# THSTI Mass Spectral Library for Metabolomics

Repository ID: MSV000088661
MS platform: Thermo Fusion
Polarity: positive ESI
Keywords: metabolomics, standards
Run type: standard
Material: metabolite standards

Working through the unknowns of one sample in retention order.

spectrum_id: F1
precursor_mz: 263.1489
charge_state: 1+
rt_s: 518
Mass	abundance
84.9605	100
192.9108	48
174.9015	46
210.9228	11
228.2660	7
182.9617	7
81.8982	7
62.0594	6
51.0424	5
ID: Ion formula probably C12H23O6+. This ion alone may not settle the call. Some main peaks are unassigned, so the spectrum may be mixed.

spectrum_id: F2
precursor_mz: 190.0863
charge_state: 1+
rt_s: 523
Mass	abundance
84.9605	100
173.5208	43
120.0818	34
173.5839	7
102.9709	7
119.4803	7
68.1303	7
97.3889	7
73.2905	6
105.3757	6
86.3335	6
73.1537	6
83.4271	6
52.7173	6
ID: Ion formula probably C11H12NO2+. Some main peaks are unassigned, so the spectrum may be mixed.

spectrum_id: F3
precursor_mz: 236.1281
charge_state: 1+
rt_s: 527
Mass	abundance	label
120.0811	100	C8H10N+
84.9603	15
223.0645	13
218.7905	4
134.0428	4
175.9352	4
92.9032	4
140.9123	4
ID: Likely formula C13H17NO3 ([M+H]+, ion C13H18NO3+). Estimated probability 0.84.
Candidates for C13H17NO3 [M+H]+, with the chance of each: Phe-C4:0, CCCC(=O)NC(Cc1ccccc1)C(=O)O (10%); none of these (90%)

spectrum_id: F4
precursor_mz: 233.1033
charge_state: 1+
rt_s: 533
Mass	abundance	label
191.0817	100	C10H11N2O2+
84.9604	26
145.0764	7	C9H9N2+
192.0866	4
77.0179	3
126.0799	3
153.1065	3
ID: Ion formula probably C11H13N4O2+. Estimated probability 0.71.

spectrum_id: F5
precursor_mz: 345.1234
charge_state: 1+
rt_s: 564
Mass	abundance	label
317.0925	100	C19H13N2O3+
345.1234	18	C21H17N2O3+ precursor
318.0983	5
153.8917	3
62.0136	3
ID: Likely formula C21H16N2O3 ([M+H]+, ion C21H17N2O3+). Estimated probability 0.74.
